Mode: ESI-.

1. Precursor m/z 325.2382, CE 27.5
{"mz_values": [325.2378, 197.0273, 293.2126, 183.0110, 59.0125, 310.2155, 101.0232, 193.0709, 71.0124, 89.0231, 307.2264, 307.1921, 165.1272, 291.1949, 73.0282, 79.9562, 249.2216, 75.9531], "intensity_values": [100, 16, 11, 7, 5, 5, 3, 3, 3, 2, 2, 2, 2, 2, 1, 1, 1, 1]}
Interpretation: Best ion formula, uncertain: C19H33O4-.

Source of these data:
Organism listed for the study: Passiflora edulis
Mass spectrometer: Q Exactive
Dataset: Reference metabolome of Passiflora edulis, several tissues, redundant spectra removed
